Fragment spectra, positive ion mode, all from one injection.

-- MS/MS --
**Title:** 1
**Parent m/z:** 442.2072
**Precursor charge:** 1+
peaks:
343.1548 ... 676 C20H23O5+ (loss of CH9NO4)
361.1275 ... 748 C19H21O7+ (loss of C2H11NO2)
361.1658 ... 699 C20H25O6+ (loss of CH7NO3)
371.1494 ... 492 C21H23O6+ (loss of H9NO3)
379.1348 ... 509
389.1142 ... 539
389.1639 ... 818
407.1249 ... 999
407.1802 ... 859
425.1364 ... 527
Interpretation: C21H32NO9+; most likely C21H28O9 as [M+NH4]+. No structure assigned. Observed at 5.1 min.

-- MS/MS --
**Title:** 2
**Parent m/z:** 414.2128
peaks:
315.1230 ... 405 C18H19O5+ (loss of C2H13NO3)
315.1595 ... 339 C19H23O4+ (loss of CH9NO4)
333.1332 ... 623 C18H21O6+ (loss of C2H11NO2)
333.1707 ... 327 C19H25O5+ (loss of CH7NO3)
351.1442 ... 525 C18H23O7+ (loss of C2H9NO)
361.1279 ... 571
361.1656 ... 552 C20H25O6+ (loss of 2 H2O + NH3)
379.1389 ... 999
379.1768 ... 510 C20H27O7+ (loss of H2O + NH3)
397.1468 ... 599
Interpretation: C20H32NO8+; most likely C20H28O8 as [M+NH4]+. No structure assigned. Observed at 5.1 min.

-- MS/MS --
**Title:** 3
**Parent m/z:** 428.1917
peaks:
301.1442 ... 410 C18H21O4+
329.1390 ... 593 C19H21O5+ (loss of CH9NO4)
333.1342 ... 377 C18H21O6+ (loss of C2H9NO3)
347.1498 ... 781 C19H23O6+ (loss of CH7NO3)
357.1339 ... 351 C20H21O6+ (loss of H9NO3)
365.1610 ... 380 C19H25O7+ (loss of CH5NO2)
375.1443 ... 800 C20H23O7+ (loss of 2 H2O + NH3)
393.1161 ... 383
393.1571 ... 999
411.1699 ... 470
Interpretation: C20H30NO9+; most likely C20H26O9 as [M+NH4]+. No structure assigned. Observed at 5.1 min.

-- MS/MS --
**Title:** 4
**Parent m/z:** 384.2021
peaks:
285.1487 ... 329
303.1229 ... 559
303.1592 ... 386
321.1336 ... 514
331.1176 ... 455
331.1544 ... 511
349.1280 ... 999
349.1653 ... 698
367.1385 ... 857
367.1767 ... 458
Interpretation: Losses from the precursor: NH3 to 367.1767, H2O + NH3 to 349.1653. Observed at 5.1 min.

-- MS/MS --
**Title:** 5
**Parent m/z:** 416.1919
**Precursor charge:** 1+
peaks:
257.1172 ... 407 C16H17O3+
303.1227 ... 526 C17H19O5+
317.1382 ... 572 C18H21O5+ (loss of CH9NO4)
321.1337 ... 441 C17H21O6+ (loss of C2H9NO3)
335.1120 ... 430 C17H19O7+ (loss of C2H11NO2)
335.1494 ... 892 C18H23O6+ (loss of CH7NO3)
353.1596 ... 453 C18H25O7+ (loss of CH5NO2)
363.1437 ... 999 C19H23O7+ (loss of 2 H2O + NH3)
381.1165 ... 631
381.1552 ... 960 C19H25O8+ (loss of H2O + NH3)
Interpretation: C19H30NO9+; most likely C19H26O9 as [M+NH4]+. No structure assigned. Observed at 5.1 min.

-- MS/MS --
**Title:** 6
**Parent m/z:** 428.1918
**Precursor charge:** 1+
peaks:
301.1433 ... 335 C18H21O4+
315.1223 ... 302 C18H19O5+
329.1385 ... 490 C19H21O5+ (loss of CH9NO4)
333.1335 ... 329 C18H21O6+ (loss of C2H9NO3)
347.1488 ... 639 C19H23O6+ (loss of CH7NO3)
365.1594 ... 379 C19H25O7+ (loss of CH5NO2)
375.1441 ... 658 C20H23O7+ (loss of 2 H2O + NH3)
393.1152 ... 346
393.1570 ... 999
411.1693 ... 412
Interpretation: C20H30NO9+; most likely C20H26O9 as [M+NH4]+. No structure assigned. Observed at 5.2 min.

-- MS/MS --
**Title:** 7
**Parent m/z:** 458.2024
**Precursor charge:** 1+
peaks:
299.1278 ... 353 C18H19O4+
317.1384 ... 349 C18H21O5+
345.1328 ... 380 C19H21O6+
359.1489 ... 503 C20H23O6+ (loss of CH9NO4)
363.1443 ... 355 C19H23O7+ (loss of C2H9NO3)
377.1620 ... 759
387.1427 ... 499
395.1766 ... 318
405.1556 ... 875 C21H25O8+ (loss of 2 H2O + NH3)
423.1693 ... 999
Interpretation: C21H32NO10+; most likely C21H28O10 as [M+NH4]+. No structure assigned. Observed at 5.2 min.

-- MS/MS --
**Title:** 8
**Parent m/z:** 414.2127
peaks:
315.1225 ... 426 C18H19O5+ (loss of C2H13NO3)
315.1591 ... 353 C19H23O4+ (loss of CH9NO4)
333.1331 ... 603 C18H21O6+ (loss of C2H11NO2)
333.1701 ... 363 C19H25O5+ (loss of CH7NO3)
351.1437 ... 445 C18H23O7+ (loss of C2H9NO)
361.1276 ... 642
361.1656 ... 567 C20H25O6+ (loss of 2 H2O + NH3)
379.1386 ... 999
379.1769 ... 426 C20H27O7+ (loss of H2O + NH3)
397.1470 ... 524
Interpretation: C20H32NO8+; most likely C20H28O8 as [M+NH4]+. No structure assigned. Observed at 5.2 min.

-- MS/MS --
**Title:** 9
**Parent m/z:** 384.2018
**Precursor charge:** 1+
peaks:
275.1279 ... 325 C16H19O4+
303.1228 ... 528 C17H19O5+ (loss of C2H11NO2)
303.1591 ... 455 C18H23O4+ (loss of CH7NO3)
321.1332 ... 596 C17H21O6+ (loss of C2H9NO)
331.1173 ... 471
331.1541 ... 652 C19H23O5+ (loss of 2 H2O + NH3)
349.1279 ... 999
349.1650 ... 667 C19H25O6+ (loss of H2O + NH3)
367.1383 ... 791
367.1764 ... 393 C19H27O7+ (loss of NH3)
Interpretation: C19H30NO7+; most likely C19H26O7 as [M+NH4]+. No structure assigned. Observed at 5.2 min.

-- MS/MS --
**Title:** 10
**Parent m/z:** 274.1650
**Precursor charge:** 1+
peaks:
99.0443 ... 356 C5H7O2+
123.0805 ... 193 C8H11O+
165.0916 ... 297 C10H13O2+
179.1070 ... 344 C11H15O2+ (loss of C2H9NO3)
181.0862 ... 381 C10H13O3+ (loss of C3H11NO2)
193.1223 ... 615 C12H17O2+ (loss of CH7NO3)
211.1327 ... 404 C12H19O3+ (loss of CH5NO2)
221.1176 ... 479 C13H17O3+ (loss of 2 H2O + NH3)
239.1279 ... 793 C13H19O4+ (loss of H2O + NH3)
257.1386 ... 999 C13H21O5+ (loss of NH3)
Interpretation: C13H24NO5+; most likely C13H20O5 as [M+NH4]+. No structure assigned. A better scan would help confirm this. Observed at 5.4 min.

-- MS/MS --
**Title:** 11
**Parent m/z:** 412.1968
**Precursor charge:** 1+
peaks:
285.1485 ... 232 C18H21O3+
313.1433 ... 315 C19H21O4+ (loss of CH9NO4)
317.1389 ... 232 C18H21O5+ (loss of C2H9NO3)
331.1542 ... 525 C19H23O5+ (loss of CH7NO3)
341.1386 ... 230 C20H21O5+ (loss of H9NO3)
349.1278 ... 231 C18H21O7+ (loss of C2H9NO)
349.1655 ... 379 C19H25O6+ (loss of CH5NO2)
359.1494 ... 460 C20H23O6+ (loss of 2 H2O + NH3)
377.1613 ... 999
395.1743 ... 595
Interpretation: C20H30NO8+; most likely C20H26O8 as [M+NH4]+. No structure assigned. Observed at 5.5 min.

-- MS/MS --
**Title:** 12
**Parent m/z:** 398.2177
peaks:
271.1332 ... 247 C17H19O3+
289.1438 ... 288 C17H21O4+
299.1283 ... 322 C18H19O4+ (loss of C2H13NO3)
317.1385 ... 593 C18H21O5+ (loss of C2H11NO2)
335.1489 ... 468 C18H23O6+ (loss of C2H9NO)
345.1331 ... 437
345.1706 ... 344 C20H25O5+ (loss of 2 H2O + NH3)
363.1438 ... 999
363.1815 ... 274 C20H27O6+ (loss of H2O + NH3)
381.1535 ... 666
Interpretation: C20H32NO7+; most likely C20H28O7 as [M+NH4]+. No structure assigned. Observed at 5.5 min.

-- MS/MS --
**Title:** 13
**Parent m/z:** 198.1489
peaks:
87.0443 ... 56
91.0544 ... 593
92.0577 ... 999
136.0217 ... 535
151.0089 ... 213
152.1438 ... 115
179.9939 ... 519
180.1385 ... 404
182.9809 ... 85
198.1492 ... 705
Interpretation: Composition C11H20NO2+; not identified further. Some main peaks are unassigned, so the spectrum may be mixed. Observed at 5.6 min.

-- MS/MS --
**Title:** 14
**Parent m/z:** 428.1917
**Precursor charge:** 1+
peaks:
301.1436 ... 399 C18H21O4+
329.1385 ... 444 C19H21O5+ (loss of CH9NO4)
333.1331 ... 374 C18H21O6+ (loss of C2H9NO3)
347.1489 ... 675 C19H23O6+ (loss of CH7NO3)
361.1668 ... 340
365.1596 ... 537 C19H25O7+ (loss of CH5NO2)
375.1415 ... 532
375.1846 ... 436
393.1523 ... 999
411.1653 ... 478 C20H27O9+ (loss of NH3)
Interpretation: C20H30NO9+; most likely C20H26O9 as [M+NH4]+. No structure assigned. Observed at 5.8 min.

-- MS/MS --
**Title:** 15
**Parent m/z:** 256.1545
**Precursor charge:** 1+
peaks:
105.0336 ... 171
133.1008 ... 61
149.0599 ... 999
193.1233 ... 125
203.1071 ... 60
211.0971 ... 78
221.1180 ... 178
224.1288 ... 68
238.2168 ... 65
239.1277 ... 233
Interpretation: C13H22NO4+; most likely C13H18O4 as [M+NH4]+. No structure assigned. Some main peaks are unassigned, so the spectrum may be mixed. Observed at 5.8 min.

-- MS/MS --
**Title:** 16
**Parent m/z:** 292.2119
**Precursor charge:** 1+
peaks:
113.0598 ... 999 C6H9O2+
131.0704 ... 327 C6H11O3+
189.1122 ... 90 C9H17O4+
220.1340 ... 121
225.1129 ... 88
247.0959 ... 95
247.1546 ... 265 C12H23O5+ (loss of C2H7N)
260.0914 ... 95
260.1276 ... 114
274.1473 ... 90
Interpretation: Tentative composition C14H30NO5+. Observed at 6.0 min.

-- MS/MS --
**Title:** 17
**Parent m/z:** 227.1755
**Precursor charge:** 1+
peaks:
83.0858 ... 47 C6H11+
100.1122 ... 999 C6H14N+
107.0857 ... 58 C8H11+
109.0649 ... 61 C7H9O+
121.1014 ... 52 C9H13+
123.0806 ... 103 C8H11O+
137.1327 ... 49 C10H17+ (loss of C2H6N2O2)
149.0963 ... 51 C10H13O+ (loss of C2H10N2O)
209.1661 ... 322
227.1764 ... 456 precursor
Interpretation: C12H23N2O2+; most likely C12H22N2O2 as [M+H]+. No structure assigned. A better scan would help confirm this. Observed at 6.2 min.
Possible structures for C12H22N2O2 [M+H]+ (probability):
  1,8-diazacyclotetradecane-2,7-dione, O=C1CCCCC(=O)NCCCCCCN1 27%
  other 73%

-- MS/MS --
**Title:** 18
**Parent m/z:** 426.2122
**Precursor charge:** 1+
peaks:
99.0442 ... 331 C5H7O2+
285.1486 ... 292 C18H21O3+
313.1443 ... 275 C19H21O4+
327.1587 ... 395 C20H23O4+ (loss of CH9NO4)
331.1542 ... 309 C19H23O5+ (loss of C2H9NO3)
345.1695 ... 586 C20H25O5+ (loss of CH7NO3)
363.1801 ... 466 C20H27O6+ (loss of CH5NO2)
373.1650 ... 609 C21H25O6+ (loss of 2 H2O + NH3)
391.1777 ... 999
409.1915 ... 440
Interpretation: C21H32NO8+; most likely C21H28O8 as [M+NH4]+. No structure assigned. Observed at 6.3 min.

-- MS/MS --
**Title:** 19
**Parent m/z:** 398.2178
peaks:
299.1647 ... 442 C19H23O3+ (loss of CH9NO4)
303.1233 ... 382 C17H19O5+ (loss of C3H13NO2)
317.1384 ... 603 C18H21O5+ (loss of C2H11NO2)
317.1755 ... 646 C19H25O4+ (loss of CH7NO3)
335.1495 ... 614 C18H23O6+ (loss of C2H9NO)
345.1704 ... 660 C20H25O5+ (loss of 2 H2O + NH3)
363.1439 ... 999
363.1811 ... 798 C20H27O6+ (loss of H2O + NH3)
381.1502 ... 700
381.1996 ... 469
Interpretation: Composition C20H32NO7+; not identified further. Observed at 6.4 min.

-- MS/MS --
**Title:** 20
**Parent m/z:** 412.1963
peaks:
99.0442 ... 272 C5H7O2+
285.1489 ... 315 C18H21O3+
303.1593 ... 301 C18H23O4+
313.1433 ... 280 C19H21O4+ (loss of CH9NO4)
317.1387 ... 294 C18H21O5+ (loss of C2H9NO3)
331.1541 ... 651 C19H23O5+ (loss of CH7NO3)
349.1652 ... 661 C19H25O6+ (loss of CH5NO2)
359.1487 ... 439 C20H23O6+ (loss of 2 H2O + NH3)
377.1582 ... 999
395.1700 ... 630 C20H27O8+ (loss of NH3)
Interpretation: C20H30NO8+; most likely C20H26O8 as [M+NH4]+. No structure assigned. Observed at 6.4 min.

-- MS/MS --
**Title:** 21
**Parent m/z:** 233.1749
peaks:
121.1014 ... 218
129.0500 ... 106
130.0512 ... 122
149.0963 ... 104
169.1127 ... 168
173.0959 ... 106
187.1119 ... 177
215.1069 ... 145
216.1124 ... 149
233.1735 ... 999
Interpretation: Composition C12H25O4+; not identified further. A better scan would help confirm this. Observed at 6.5 min.

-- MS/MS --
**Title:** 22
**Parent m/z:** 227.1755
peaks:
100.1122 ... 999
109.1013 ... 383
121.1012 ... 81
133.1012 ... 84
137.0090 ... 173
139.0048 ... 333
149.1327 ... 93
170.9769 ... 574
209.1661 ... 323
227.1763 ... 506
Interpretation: Tentative composition C12H23N2O2+. Observed at 6.9 min.

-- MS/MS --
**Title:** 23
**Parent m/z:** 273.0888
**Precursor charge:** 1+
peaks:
81.0702 ... 32
95.0492 ... 38
98.9844 ... 47 H4O4P+
99.0805 ... 224 C6H11O+
117.0699 ... 93 C9H9+
175.0156 ... 954 C6H8O4P+ (loss of C6H10O)
187.0156 ... 526 C7H8O4P+ (loss of C5H10O)
205.0263 ... 45 C7H10O5P+ (loss of C5H8)
215.0469 ... 999 C9H12O4P+ (loss of C3H6O)
273.0877 ... 64 precursor
Interpretation: Tentative composition C12H18O5P+. Observed at 7.0 min.

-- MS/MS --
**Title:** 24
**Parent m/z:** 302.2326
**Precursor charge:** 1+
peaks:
99.0442 ... 675 C5H7O2+
111.0805 ... 251 C7H11O+
175.1479 ... 272 C13H19+
193.1586 ... 330 C13H21O+
209.1173 ... 999
221.1541 ... 459 C14H21O2+ (loss of C2H11NO2)
235.1329 ... 354
239.1646 ... 975 C14H23O3+ (loss of C2H9NO)
253.1436 ... 868
267.1606 ... 323
Interpretation: Tentative composition C16H32NO4+. A better scan would help confirm this. Observed at 7.0 min.

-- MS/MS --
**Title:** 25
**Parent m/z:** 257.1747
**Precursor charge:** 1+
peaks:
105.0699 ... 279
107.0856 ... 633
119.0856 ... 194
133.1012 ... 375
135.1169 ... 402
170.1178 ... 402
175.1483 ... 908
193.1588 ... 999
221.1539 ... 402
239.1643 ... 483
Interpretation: Losses from the precursor: H2O to 239.1643, 2 H2O to 221.1539, CH2O2 + H2O to 193.1588. By mass alone: 135.1169 C10H15+, 107.0856 C8H11+. Observed at 7.0 min.

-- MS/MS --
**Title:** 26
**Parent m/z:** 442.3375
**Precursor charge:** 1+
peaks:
99.0807 ... 38
101.0961 ... 37
115.0755 ... 94 C6H11O2+
117.0911 ... 999 C6H13O2+
175.1330 ... 428 C9H19O3+
233.1749 ... 137 C12H25O4+
251.1854 ... 57 C12H27O5+
425.3110 ... 160 C21H45O8+ (loss of NH3)
Interpretation: Likely PPG (7), CC(O)COC(C)COC(C)COC(C)COC(C)COC(C)COC(C)CO (C21H44O8, [M+NH4]+). Class: Organooxygen compounds. Observed at 7.1 min.
Possible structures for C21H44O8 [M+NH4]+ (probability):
  PPG (7), CC(O)COC(C)COC(C)COC(C)COC(C)COC(C)COC(C)CO 76%
  CC(O)COCC(C)OCC(C)OCC(C)OCC(C)OCC(C)OCC(C)O 4%
  other 20%

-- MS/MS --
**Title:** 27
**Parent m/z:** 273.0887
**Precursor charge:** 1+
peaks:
98.9843 ... 46 H4O4P+
99.0805 ... 193 C6H11O+
115.0543 ... 37
117.0699 ... 88 C9H9+
175.0156 ... 847 C6H8O4P+ (loss of C6H10O)
187.0156 ... 471 C7H8O4P+ (loss of C5H10O)
205.0261 ... 47 C7H10O5P+ (loss of C5H8)
215.0469 ... 999 C9H12O4P+ (loss of C3H6O)
273.0884 ... 65 precursor
Interpretation: Tentative composition C12H18O5P+. Observed at 7.2 min.

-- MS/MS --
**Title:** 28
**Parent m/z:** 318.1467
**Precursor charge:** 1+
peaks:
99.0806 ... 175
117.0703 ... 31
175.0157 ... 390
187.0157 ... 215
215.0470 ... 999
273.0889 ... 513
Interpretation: Losses from the precursor: C2H7N to 273.0889. Ranked ion formulas (unconfirmed): C14H25NO5P+, score 0.74; C19H21NNaO2+, score 0.10. The first would be C14H24NO5P as [M+H]+. Assuming C14H25NO5P+: assigned ions: 273.0889 C12H18O5P+, 215.0470 C9H12O4P+, 187.0157 C7H8O4P+, 175.0157 C6H8O4P+, 99.0806 C6H11O+. Observed at 7.2 min.

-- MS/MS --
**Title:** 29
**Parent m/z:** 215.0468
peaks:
95.0856 ... 377 C7H11+
109.1013 ... 413
123.0805 ... 278 C8H11O+ (loss of CHO3P)
137.0963 ... 549
155.1067 ... 239
165.0913 ... 445
175.0156 ... 707 C6H8O4P+ (loss of C3H4)
187.0155 ... 999 C7H8O4P+ (loss of C2H4)
197.0968 ... 279
215.0469 ... 665 precursor
Interpretation: C9H12O4P+; most likely C9H11O4P as [M+H]+. No structure assigned. Observed at 7.2 min.

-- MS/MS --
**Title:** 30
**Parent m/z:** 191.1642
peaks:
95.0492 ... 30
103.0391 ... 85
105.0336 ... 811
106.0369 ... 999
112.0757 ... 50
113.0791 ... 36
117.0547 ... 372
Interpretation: Composition C10H23O3+; not identified further. A better scan would help confirm this. Observed at 7.2 min.

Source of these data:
Source given for the study: environmental samples
Acquired on: Q Exactive
Sample: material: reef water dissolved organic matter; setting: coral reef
Dataset: Moorea2021 Diel PearlJam Recharge
